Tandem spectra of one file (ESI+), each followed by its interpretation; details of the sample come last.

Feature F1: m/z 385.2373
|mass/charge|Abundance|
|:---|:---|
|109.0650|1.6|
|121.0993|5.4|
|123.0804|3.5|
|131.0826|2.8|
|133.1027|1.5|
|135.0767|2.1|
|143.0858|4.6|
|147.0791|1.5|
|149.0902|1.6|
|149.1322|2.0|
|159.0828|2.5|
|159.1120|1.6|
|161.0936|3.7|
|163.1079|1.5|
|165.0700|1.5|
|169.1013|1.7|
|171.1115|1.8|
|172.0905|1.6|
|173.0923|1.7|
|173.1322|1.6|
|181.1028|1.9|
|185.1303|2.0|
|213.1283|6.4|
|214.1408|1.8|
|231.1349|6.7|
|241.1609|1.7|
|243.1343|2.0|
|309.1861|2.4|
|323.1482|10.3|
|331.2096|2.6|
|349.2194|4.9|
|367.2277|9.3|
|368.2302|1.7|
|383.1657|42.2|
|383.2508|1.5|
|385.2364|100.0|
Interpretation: Ion formula probably C24H33O4+. Retention time: 4.6 min.

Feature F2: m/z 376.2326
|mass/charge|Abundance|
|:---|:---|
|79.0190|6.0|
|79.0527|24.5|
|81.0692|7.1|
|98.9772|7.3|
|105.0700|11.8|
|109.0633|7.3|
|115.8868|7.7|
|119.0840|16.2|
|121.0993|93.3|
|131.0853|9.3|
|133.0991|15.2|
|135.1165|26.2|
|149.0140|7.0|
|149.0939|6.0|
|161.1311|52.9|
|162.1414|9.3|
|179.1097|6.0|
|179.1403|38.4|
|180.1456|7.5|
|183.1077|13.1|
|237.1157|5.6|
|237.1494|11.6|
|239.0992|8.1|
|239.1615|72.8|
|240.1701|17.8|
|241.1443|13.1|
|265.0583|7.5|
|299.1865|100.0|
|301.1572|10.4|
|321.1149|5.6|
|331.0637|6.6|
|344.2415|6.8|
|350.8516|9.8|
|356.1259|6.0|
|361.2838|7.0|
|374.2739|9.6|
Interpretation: Likely formula C18H30O7 ([M+NH4]+, ion C18H34NO7+). Retention time: 4.7 min.
Peaks: 241.1443 = C16H19NO+• | 239.1615 = C14H23O3+ | 161.1311 = C12H17+ | 149.0939 = C10H13O+ | 135.1165 = C10H15+ | 133.0991 = C10H13+ | 131.0853 = C10H11+ | 121.0993 = C9H13+ | 119.0840 = C9H11+ | 109.0633 = C7H9O+ | 105.0700 = C8H9+ | 81.0692 = C6H9+ | 79.0527 = C6H7+

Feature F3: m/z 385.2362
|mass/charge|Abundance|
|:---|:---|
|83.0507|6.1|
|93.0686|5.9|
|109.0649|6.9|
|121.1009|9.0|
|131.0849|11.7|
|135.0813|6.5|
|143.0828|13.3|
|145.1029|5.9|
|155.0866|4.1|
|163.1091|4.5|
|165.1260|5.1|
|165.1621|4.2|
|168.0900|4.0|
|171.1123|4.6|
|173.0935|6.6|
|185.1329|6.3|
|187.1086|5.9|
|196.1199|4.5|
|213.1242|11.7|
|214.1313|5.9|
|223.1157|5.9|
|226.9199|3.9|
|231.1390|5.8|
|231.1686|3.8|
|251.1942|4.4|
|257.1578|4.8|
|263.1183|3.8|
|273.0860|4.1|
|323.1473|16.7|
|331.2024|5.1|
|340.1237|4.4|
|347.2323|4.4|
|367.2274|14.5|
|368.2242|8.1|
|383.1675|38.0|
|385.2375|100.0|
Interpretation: Mass differences fit 3 H2O to 331.2024. Small ions: 165.1621 C12H21+, 131.0849 C10H11+, 121.1009 C9H13+, 109.0649 C7H9O+, 93.0686 C7H9+. Retention time: 4.7 min.

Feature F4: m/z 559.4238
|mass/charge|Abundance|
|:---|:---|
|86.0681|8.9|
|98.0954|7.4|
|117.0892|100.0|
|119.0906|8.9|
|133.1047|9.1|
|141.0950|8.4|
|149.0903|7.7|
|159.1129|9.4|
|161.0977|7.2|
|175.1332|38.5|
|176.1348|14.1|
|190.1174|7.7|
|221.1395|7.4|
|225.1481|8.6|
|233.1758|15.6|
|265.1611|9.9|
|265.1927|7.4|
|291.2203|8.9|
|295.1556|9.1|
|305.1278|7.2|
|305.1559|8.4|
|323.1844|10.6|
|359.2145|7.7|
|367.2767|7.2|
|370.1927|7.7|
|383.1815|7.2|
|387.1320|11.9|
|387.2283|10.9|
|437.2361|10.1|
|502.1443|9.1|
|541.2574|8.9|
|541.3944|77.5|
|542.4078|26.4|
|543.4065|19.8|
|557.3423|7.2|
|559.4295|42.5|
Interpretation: Small ions: 149.0903 C5H13N2O3+, 98.0954 C6H12N+. Retention time: 4.7 min.

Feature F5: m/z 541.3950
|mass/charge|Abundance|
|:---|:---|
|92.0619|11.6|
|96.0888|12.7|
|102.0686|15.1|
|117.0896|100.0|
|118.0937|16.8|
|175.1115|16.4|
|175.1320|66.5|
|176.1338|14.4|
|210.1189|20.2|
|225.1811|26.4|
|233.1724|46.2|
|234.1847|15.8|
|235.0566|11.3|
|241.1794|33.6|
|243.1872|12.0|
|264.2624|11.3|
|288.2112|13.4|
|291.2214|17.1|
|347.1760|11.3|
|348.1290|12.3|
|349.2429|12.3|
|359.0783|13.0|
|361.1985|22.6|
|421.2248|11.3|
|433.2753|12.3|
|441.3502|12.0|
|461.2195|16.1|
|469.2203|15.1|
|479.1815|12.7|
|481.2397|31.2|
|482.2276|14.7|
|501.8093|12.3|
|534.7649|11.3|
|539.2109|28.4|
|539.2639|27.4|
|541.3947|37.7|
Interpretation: Likely PPG (9), CC(O)COC(C)COC(C)COC(C)COC(C)COC(C)COC(C)COC(C)COC(C)CO (C27H56O10, [M+H]+). Retention time: 4.7 min.

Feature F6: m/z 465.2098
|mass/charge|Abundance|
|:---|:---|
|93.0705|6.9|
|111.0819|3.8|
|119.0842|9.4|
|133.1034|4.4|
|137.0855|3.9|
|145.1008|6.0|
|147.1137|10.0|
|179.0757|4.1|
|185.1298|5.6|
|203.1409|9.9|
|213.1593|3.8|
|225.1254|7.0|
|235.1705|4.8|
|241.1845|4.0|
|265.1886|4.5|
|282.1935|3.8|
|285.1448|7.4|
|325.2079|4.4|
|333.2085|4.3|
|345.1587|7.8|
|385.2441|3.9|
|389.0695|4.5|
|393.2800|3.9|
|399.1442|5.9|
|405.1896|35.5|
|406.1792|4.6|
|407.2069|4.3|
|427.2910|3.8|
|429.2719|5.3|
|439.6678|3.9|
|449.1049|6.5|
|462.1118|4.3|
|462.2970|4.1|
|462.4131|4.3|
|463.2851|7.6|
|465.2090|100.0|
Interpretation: Ion formula probably C22H34NaO9+. Retention time: 4.8 min.

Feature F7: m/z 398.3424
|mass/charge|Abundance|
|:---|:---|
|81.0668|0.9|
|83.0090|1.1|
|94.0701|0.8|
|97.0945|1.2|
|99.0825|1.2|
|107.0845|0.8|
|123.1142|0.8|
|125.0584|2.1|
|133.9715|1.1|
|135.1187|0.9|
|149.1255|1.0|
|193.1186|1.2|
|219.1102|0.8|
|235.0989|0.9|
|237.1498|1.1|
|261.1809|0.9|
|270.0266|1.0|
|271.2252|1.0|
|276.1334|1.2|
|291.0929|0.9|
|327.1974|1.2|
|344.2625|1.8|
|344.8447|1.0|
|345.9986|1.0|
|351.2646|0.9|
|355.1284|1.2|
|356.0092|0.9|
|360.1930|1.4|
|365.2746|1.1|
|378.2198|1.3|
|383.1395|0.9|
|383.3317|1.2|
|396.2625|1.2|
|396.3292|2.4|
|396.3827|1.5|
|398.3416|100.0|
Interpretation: Ion formula probably C27H44NO+. A better scan would help confirm this. Retention time: 4.8 min.

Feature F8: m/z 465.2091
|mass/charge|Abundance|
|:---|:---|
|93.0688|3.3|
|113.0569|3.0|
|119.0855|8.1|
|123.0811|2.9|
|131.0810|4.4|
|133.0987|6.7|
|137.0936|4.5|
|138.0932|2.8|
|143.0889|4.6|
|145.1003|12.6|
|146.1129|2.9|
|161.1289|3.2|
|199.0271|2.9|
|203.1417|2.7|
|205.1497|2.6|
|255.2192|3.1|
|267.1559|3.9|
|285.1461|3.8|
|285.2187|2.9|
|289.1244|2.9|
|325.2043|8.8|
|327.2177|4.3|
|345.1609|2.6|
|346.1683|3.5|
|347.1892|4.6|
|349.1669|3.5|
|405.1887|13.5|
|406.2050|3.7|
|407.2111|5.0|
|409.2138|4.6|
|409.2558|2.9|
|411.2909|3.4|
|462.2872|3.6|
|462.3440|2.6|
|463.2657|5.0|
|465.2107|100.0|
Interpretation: Small ions: 145.1003 C11H13+, 119.0855 C9H11+, 93.0688 C7H9+. Retention time: 4.8 min.

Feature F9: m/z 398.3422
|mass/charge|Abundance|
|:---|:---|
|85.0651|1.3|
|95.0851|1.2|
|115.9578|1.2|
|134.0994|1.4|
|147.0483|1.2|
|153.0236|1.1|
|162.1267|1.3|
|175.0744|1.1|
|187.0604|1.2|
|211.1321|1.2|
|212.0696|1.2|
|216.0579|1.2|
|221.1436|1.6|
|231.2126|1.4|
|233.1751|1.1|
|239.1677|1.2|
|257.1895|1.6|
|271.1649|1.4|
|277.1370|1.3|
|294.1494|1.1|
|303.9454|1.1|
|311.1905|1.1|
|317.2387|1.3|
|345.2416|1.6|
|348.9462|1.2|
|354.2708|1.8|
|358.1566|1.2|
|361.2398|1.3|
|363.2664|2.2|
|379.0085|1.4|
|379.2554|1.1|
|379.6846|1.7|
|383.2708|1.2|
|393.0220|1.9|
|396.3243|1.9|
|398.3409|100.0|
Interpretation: Ion formula probably C27H44NO+. Retention time: 4.8 min.

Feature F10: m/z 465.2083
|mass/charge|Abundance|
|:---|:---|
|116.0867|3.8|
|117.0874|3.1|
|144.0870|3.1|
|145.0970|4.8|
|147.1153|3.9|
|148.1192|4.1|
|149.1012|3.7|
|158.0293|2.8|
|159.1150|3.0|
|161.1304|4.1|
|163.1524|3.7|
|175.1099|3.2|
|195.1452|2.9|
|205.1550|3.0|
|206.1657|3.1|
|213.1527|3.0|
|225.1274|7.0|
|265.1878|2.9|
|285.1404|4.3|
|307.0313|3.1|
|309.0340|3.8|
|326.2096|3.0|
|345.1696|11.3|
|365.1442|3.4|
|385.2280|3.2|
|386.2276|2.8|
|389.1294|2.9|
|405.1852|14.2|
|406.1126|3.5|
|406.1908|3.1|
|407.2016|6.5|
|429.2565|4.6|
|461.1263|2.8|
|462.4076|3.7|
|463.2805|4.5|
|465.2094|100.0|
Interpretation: Mass differences fit C2H4O2 to 405.1852. Small ions: 159.1150 C12H15+, 147.1153 C11H15+. Retention time: 4.8 min.

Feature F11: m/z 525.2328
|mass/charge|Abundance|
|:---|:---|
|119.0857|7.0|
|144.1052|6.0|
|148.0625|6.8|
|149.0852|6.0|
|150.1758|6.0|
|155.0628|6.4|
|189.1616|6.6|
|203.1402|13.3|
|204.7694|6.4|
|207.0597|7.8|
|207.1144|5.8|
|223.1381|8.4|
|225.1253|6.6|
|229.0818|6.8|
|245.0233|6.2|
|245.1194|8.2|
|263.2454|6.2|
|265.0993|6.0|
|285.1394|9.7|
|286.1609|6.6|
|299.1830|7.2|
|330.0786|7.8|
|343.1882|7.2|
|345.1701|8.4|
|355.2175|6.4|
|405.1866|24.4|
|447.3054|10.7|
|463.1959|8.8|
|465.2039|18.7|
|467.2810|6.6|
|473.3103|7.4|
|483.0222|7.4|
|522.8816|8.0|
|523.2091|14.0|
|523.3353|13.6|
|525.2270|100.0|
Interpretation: Ion formula probably C24H38NaO11+. A better scan would help confirm this. Retention time: 4.8 min.

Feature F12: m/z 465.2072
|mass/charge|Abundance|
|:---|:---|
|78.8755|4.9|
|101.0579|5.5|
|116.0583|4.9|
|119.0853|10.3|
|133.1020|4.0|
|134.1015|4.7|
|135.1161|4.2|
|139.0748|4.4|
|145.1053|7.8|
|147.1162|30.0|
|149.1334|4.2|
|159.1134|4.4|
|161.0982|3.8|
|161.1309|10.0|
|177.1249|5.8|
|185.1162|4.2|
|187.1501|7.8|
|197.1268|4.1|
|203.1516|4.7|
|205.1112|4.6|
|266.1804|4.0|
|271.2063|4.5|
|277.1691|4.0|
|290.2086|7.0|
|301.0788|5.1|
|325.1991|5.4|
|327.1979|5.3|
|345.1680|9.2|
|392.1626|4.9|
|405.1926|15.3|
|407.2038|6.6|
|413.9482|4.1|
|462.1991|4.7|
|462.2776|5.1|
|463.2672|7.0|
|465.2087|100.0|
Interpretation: Ion formula probably C22H34NaO9+. A better scan would help confirm this. Retention time: 4.8 min.

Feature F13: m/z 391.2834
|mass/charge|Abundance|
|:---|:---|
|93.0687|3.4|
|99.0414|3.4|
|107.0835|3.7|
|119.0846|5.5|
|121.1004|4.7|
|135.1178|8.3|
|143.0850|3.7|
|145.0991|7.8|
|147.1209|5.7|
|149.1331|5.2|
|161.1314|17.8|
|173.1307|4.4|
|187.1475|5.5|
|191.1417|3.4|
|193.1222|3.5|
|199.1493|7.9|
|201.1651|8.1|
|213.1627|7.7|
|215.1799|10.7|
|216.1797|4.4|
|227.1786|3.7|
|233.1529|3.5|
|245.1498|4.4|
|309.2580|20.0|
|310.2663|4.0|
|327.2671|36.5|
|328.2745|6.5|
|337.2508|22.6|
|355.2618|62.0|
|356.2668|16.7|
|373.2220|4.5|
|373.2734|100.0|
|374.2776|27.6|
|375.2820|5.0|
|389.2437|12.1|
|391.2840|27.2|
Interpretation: Tentatively 12-Ketolithocholic acid, CC(CCC(=O)O)C1CCC2C3CCC4CC(O)CCC4(C)C3CC(=O)C12C (C24H38O4, [M+H]+). Retention time: 4.8 min.

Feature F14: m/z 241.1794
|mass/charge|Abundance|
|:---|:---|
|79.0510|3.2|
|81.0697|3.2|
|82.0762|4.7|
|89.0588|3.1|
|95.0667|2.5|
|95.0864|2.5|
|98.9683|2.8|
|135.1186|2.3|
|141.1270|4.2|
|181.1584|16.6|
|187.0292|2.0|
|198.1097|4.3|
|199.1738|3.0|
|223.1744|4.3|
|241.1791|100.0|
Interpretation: Ion formula probably C14H25O3+. Retention time: 4.8 min.
Ranked candidates for C14H24O3 [M+H]+: 2,5-dimethoxy-3-(6-methylhept-5-enyl)-2,5-dihydrofuran, COC1C=C(CCCCC=C(C)C)C(OC)O1 (10%) | [2-(7-hydroxyheptyl)cyclopenten-1-yl] acetate, CC(=O)OC1=C(CCCCCCCO)CCC1 (6%) | (5-acetyl-3,6-dimethyloct-6-enyl) acetate, CC=C(C)C(CC(C)CCOC(C)=O)C(C)=O (4%) | something else (80%)
Peaks: 241.1791 = precursor | 181.1584 = C12H21O+ (C2H4O2 lost) | 141.1270 = C9H17O+ | 81.0697 = C6H9+

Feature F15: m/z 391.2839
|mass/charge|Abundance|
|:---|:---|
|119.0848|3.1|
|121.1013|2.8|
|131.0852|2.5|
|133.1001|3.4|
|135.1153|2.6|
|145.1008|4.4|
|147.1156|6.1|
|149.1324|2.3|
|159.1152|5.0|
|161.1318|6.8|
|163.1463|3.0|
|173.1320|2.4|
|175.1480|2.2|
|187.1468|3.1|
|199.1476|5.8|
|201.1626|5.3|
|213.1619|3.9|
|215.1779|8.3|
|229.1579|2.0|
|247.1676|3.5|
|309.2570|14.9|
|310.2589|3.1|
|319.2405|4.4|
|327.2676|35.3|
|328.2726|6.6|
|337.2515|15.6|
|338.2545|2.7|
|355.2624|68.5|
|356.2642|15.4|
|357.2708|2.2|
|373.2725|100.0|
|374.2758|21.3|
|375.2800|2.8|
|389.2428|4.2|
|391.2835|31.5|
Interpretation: Tentatively 12-Ketolithocholic acid, CC(CCC(=O)O)C1CCC2C3CCC4CC(O)CCC4(C)C3CC(=O)C12C (C24H38O4, [M+H]+). Class: Steroids and steroid derivatives. Retention time: 4.9 min.
Ranked candidates for C24H38O4 [M+H]+: 12-Ketolithocholic acid, CC(CCC(=O)O)C1CCC2C3CCC4CC(O)CCC4(C)C3CC(=O)C12C (59%) | CC(CCC(=O)O)C1CCC2C3CCC4CCCCC4(C)C3C(=O)C(O)C12C (7%) | 3beta-Hydroxy-11-oxo-5beta-cholan-24-oic Acid, CC(CCC(=O)O)C1CCC2C3CCC4CC(O)CCC4(C)C3C(=O)CC12C (4%) | 3a,7k-chenodeoxy-cholic-acid, CC(CCC(=O)O)C1CCC2C3C(=O)CC4CC(O)CCC4(C)C3CCC12C (4%) | 7beta-Hydroxy-12-oxo-5beta-cholan-24-oic Acid, CC(CCC(=O)O)C1CCC2C3C(O)CC4CCCCC4(C)C3CC(=O)C12C (4%) | something else (22%)
Peaks: 391.2835 = precursor | 373.2725 = C24H37O3+ (H2O lost) | 355.2624 = C24H35O2+ (2 H2O lost) | 337.2515 = C24H33O+ (3 H2O lost) | 327.2676 = C23H35O+ (CH2O2 + H2O lost) | 319.2405 = C24H31+ (H8O4 lost) | 309.2570 = C23H33+ (CH6O4 lost) | 215.1779 = C16H23+ | 201.1626 = C15H21+ | 199.1476 = C15H19+ | 161.1318 = C12H17+ | 159.1152 = C12H15+ | 147.1156 = C11H15+ | 145.1008 = C11H13+

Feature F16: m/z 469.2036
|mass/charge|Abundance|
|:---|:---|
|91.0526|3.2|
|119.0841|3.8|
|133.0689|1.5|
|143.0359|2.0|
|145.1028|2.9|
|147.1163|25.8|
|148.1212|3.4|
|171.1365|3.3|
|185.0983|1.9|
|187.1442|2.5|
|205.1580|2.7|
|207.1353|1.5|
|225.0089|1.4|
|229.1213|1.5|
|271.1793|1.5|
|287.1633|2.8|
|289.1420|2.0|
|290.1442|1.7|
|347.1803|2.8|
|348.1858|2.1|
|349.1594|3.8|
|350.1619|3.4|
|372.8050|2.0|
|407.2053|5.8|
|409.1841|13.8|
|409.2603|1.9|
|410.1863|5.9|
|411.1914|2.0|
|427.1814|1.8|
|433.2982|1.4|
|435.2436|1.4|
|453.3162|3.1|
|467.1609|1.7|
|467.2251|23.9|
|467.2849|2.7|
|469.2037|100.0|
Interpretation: Ion formula probably C21H34NaO10+. A better scan would help confirm this. Retention time: 4.9 min.
Peaks: 469.2037 = precursor | 409.1841 = C21H29O8+ (H5NaO2 lost) | 349.1594 = C17H26NaO6+ | 287.1633 = C18H23O3+ | 229.1213 = C15H17O2+ | 205.1580 = C14H21O+ | 171.1365 = C10H19O2+ | 147.1163 = C11H15+ | 119.0841 = C9H11+ | 91.0526 = C7H7+

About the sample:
Organism or sample type: Homo sapiens
Acquired on: maXis
Study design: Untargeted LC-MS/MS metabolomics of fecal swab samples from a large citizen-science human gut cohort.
Material: feces
Extract: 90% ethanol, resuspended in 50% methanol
Title: AmericanGut3K dataset
Accession: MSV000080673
